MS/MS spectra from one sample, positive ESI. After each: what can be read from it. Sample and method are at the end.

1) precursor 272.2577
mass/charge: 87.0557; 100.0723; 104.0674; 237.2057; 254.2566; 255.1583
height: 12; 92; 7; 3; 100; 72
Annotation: Composition C16H34NO2+; not identified further. This scan alone may not settle the call. Observed at 5.7 min.

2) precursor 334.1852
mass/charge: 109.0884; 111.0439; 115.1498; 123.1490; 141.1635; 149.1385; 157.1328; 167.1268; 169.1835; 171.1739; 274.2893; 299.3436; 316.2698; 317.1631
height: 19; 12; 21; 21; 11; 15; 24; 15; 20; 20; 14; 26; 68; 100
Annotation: Ion formula probably C15H28NO7+. This scan alone may not settle the call. Observed at 5.7 min.

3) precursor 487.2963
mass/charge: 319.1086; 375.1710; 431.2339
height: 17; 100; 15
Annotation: Tentatively CC(C)(C)c1cc2c(c(C(C)(C)C)c1)OP(=O)(O)Oc1c(cc(C(C)(C)C)cc1C(C)(C)C)C2 (C29H43O4P, [M+H]+). (p = 0.53). Observed at 5.8 min.
Structure candidates for C29H43O4P [M+H]+, most likely first: 0.53 CC(C)(C)c1cc2c(c(C(C)(C)C)c1)OP(=O)(O)Oc1c(cc(C(C)(C)C)cc1C(C)(C)C)C2; 0.04 CC(C)(C)c1ccc2c(C(C)(C)C)c1Cc1c(C(C)(C)C)ccc(c1C(C)(C)C)OP(=O)(O)O2; 0.04 COP1(=O)Oc2c(cc(C(C)(C)C)cc2C(C)(C)C)-c2cc(C(C)(C)C)cc(C(C)(C)C)c2O1; 0.04 CC(C)(C)c1cc2c(c(C(C)(C)C)c1)Cc1c(cc(C(C)(C)C)cc1C(C)(C)C)OP(=O)(O)O2; 0.35 not listed
Peak assignments: 319.1086 = C17H20O4P+ loss of C12H24; 375.1710 = C21H28O4P+ loss of C8H16; 431.2339 = C25H36O4P+ loss of C4H8

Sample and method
Organism or sample type: Homo sapiens
MS platform: LTQ Velos ETD
Material: blood plasma
Method: LC-MS/MS lipidomics positive mode
Clinical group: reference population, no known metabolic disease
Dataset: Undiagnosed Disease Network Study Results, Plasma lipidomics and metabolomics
